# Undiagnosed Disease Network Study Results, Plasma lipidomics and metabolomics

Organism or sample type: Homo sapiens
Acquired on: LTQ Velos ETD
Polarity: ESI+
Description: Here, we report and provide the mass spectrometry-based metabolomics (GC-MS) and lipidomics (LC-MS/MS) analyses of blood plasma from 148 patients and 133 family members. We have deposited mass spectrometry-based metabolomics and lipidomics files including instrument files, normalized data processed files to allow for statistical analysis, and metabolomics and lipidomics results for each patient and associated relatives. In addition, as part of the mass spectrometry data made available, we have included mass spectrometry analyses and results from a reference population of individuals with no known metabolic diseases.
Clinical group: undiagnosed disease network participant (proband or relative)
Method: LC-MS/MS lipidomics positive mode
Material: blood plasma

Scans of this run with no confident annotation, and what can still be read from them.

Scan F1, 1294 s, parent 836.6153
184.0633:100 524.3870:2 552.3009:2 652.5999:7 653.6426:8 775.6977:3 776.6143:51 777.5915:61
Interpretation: Tentative composition C48H87NO8P+. This scan alone may not settle the call.

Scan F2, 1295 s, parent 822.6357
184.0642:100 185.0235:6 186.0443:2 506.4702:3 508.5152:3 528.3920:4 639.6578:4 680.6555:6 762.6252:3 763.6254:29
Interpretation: C48H89NO7P+; most likely C48H88NO7P as [M+H]+. No structure assigned. This scan alone may not settle the call. Confidence 0.75.
Annotated peaks: m/z 763.6254 C46H86NO5P+• | m/z 680.6555 C43H86NO4+

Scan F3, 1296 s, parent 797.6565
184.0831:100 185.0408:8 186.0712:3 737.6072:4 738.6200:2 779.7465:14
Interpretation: Tentative composition C46H90N2O6P+. This scan alone may not settle the call.

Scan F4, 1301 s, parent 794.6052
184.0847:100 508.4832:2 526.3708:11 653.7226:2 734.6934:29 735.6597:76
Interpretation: Tentative composition C46H85NO7P+. This scan alone may not settle the call.

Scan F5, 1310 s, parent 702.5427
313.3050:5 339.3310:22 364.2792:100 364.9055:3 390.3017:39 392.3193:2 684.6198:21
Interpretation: Tentative composition C39H77NO7P+. This scan alone may not settle the call.

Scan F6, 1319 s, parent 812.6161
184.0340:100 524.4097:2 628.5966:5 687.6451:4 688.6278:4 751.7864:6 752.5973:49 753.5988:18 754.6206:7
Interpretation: Ion formula C46H87NO8P+; adduct and structure open. This scan alone may not settle the call.

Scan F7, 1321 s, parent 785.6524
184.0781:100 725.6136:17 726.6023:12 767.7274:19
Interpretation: Ion formula C45H90N2O6P+; adduct and structure open. Some main peaks are unassigned, so the spectrum may be mixed.

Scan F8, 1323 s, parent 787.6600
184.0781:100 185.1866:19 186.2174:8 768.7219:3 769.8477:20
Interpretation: Tentative composition C45H90N2O6P+. The selected precursor is its M+2 isotope peak.

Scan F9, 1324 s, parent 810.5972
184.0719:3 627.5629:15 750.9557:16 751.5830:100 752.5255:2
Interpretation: Tentative composition C44H86NNaO8P+. This scan alone may not settle the call. Confidence 0.89.

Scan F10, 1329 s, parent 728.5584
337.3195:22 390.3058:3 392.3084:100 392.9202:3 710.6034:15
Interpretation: Tentative composition C41H79NO7P+. This scan alone may not settle the call. Confidence 0.80.

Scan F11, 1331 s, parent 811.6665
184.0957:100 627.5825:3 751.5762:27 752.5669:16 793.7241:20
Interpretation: Tentative composition C47H92N2O6P+. This scan alone may not settle the call.

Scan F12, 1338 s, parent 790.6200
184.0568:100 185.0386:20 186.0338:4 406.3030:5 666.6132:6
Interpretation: Tentative composition C44H87NO8P+. The selected precursor is its M+2 isotope peak.

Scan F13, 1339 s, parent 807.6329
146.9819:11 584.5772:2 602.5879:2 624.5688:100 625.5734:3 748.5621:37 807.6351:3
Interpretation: Tentatively the lipid SM 40:2;O2 (C45H89N2O6P, [M+Na]+). Confidence 0.51.
Annotated peaks: m/z 807.6351 precursor | m/z 748.5621 C42H80NNaO6P+ (loss of C3H9N) | m/z 624.5688 C40H75NNaO2+ | m/z 146.9819 C2H5NaO4P+

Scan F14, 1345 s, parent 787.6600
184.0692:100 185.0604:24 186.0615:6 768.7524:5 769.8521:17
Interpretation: Tentative composition C45H90N2O6P+. The selected precursor is its M+2 isotope peak.

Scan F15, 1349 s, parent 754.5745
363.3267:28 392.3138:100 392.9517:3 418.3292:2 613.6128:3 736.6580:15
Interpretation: Tentative composition C43H81NO7P+. This scan alone may not settle the call.

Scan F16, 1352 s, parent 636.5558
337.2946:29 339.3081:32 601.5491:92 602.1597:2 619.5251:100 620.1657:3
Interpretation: Reads as inorganic or metal-containing ion. Confidence 0.80.

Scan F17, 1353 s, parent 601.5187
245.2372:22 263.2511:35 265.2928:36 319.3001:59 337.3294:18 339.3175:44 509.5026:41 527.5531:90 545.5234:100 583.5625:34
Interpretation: Tentative composition C39H69O4+.

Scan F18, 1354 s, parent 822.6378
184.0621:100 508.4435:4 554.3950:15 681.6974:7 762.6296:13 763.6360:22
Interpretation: Tentative composition C48H89NO7P+. This scan alone may not settle the call.

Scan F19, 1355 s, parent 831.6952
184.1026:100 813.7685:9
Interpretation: Tentative composition C47H96N2O7P+. This scan alone may not settle the call.

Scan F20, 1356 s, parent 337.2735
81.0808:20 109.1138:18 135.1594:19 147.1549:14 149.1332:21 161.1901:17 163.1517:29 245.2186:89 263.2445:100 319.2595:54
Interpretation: Tentative composition C21H37O3+.

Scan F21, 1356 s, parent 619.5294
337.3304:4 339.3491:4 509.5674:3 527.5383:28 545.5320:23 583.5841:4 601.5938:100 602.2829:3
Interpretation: Tentative composition C39H71O5+. This scan alone may not settle the call. Some main peaks are unassigned, so the spectrum may be mixed.

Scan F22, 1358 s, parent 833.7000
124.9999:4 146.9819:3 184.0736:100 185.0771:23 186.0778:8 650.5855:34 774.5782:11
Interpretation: Tentative composition C47H96N2O7P+. The selected precursor is its M+2 isotope peak. Confidence 0.68.

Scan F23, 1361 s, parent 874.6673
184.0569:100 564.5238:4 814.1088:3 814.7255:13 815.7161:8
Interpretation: Tentative composition C52H93NO7P+. This scan alone may not settle the call.

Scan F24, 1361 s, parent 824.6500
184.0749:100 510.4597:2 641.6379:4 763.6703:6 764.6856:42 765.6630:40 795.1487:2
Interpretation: Tentative composition C48H91NO7P+. This scan alone may not settle the call. Confidence 0.73.
Annotated peaks: m/z 184.0749 C12H10NO+

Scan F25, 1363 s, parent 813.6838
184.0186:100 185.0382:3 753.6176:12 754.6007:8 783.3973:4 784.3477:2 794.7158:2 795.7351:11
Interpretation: Ion formula C47H94N2O6P+; adduct and structure open. This scan alone may not settle the call.

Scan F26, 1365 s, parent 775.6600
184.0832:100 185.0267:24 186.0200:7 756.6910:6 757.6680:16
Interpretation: Tentative composition C44H90N2O6P+. The selected precursor is its M+2 isotope peak.

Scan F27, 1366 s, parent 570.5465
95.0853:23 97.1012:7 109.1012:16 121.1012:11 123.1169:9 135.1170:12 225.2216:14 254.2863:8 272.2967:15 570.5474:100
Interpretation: Tentative composition C35H72NO4+. This scan alone may not settle the call. Confidence 0.73.
Annotated peaks: m/z 570.5474 precursor | m/z 225.2216 C15H29O+ | m/z 135.1170 C10H15+ | m/z 123.1169 C9H15+ | m/z 121.1012 C9H13+ | m/z 109.1012 C8H13+ | m/z 97.1012 C7H13+ | m/z 95.0853 C7H11+

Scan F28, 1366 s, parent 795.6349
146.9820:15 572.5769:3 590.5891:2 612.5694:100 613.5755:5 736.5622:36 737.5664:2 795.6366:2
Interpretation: C44H89N2NaO6P+; most likely C44H89N2O6P as [M+Na]+. No structure assigned. Class: Sphingolipids. Confidence 0.78.
Annotated peaks: m/z 795.6366 precursor | m/z 736.5622 C41H80NNaO6P+ (loss of C3H9N) | m/z 146.9820 C2H5NaO4P+

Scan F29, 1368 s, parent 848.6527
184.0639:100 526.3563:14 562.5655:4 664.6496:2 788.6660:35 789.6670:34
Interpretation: Tentatively the lipid PC O-42:6 (C50H90NO7P, [M+H]+). This scan alone may not settle the call. Confidence 0.68.

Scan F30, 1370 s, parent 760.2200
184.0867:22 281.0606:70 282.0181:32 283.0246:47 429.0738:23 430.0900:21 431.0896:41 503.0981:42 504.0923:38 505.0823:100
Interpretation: Reads as siloxane background ion. This scan alone may not settle the call. Confidence 0.93.

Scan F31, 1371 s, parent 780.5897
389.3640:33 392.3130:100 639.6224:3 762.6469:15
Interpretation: Tentative composition C45H83NO7P+.

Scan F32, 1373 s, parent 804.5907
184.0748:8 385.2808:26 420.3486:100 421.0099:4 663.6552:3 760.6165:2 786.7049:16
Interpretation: Ion formula C47H83NO7P+; adduct and structure open. Class: Glycerophospholipids. This scan alone may not settle the call. Confidence 0.97.
Annotated peaks: m/z 420.3486 C26H46NO3+ | m/z 184.0748 C12H10NO+

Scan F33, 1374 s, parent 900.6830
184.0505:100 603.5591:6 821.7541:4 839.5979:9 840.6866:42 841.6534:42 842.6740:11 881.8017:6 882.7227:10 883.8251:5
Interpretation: Tentative composition C54H95NO7P+. This scan alone may not settle the call.

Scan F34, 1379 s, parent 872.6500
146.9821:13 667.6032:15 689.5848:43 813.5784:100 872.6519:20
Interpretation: C50H92NNaO7P+; most likely C50H92NO7P as [M+Na]+. No structure assigned. Class: Glycerophospholipids. Confidence 0.97.
Annotated peaks: m/z 872.6519 precursor | m/z 813.5784 C47H83NaO7P+ (loss of C3H9N) | m/z 667.6032 C45H79O3+ | m/z 146.9821 C2H5NaO4P+
